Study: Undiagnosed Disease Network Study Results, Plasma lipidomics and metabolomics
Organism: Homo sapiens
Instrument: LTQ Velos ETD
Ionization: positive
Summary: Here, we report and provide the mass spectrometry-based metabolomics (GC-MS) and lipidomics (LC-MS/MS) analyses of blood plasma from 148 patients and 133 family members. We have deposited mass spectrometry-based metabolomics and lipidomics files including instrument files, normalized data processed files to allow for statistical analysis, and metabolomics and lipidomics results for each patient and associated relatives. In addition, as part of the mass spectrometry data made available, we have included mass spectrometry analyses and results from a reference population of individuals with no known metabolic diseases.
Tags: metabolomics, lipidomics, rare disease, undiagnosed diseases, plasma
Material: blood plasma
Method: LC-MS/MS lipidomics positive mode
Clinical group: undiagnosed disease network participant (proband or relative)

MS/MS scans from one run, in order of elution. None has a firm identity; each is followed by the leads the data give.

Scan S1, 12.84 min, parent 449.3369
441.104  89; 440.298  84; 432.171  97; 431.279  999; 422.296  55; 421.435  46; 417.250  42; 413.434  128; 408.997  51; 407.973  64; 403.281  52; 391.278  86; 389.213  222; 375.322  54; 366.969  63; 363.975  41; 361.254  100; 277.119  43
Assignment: Ion formula probably C26H45N2O4+. A better scan would help confirm this. Much of the strong signal is not assigned to this ion.

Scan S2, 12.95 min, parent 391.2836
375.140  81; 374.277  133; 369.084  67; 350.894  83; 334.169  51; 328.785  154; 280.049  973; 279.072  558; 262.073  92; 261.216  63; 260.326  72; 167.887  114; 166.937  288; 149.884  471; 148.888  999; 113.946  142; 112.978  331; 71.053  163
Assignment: Ion formula probably C24H39O4+. Much of the strong signal is not assigned to this ion.

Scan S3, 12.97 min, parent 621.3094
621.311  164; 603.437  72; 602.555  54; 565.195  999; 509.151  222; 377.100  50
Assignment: Composition C33H51O7P2+; not identified further. A better scan would help confirm this. Much of the strong signal is not assigned to this ion.

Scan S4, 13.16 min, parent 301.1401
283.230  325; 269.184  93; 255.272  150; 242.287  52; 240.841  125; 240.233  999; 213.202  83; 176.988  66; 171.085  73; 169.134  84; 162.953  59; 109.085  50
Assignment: Composition C16H22NaO4+; not identified further. Another ion of the same compound would help confirm this.

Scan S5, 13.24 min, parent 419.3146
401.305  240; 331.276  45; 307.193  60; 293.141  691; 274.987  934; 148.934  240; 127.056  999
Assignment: Composition C26H43O4+; not identified further. A better scan would help confirm this. Much of the strong signal is not assigned to this ion.

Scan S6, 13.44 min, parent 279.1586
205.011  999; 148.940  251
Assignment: Ion formula probably C16H23O4+. Much of the strong signal is not assigned to this ion.

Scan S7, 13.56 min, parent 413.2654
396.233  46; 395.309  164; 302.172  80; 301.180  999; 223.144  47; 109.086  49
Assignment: Ion formula probably C24H38NaO4+.
Annotated peaks: 301.180 = C19H25O3+

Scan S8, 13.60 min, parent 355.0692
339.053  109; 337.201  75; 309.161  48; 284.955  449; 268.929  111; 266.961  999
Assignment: Likely siloxane background ion. A better scan would help confirm this.
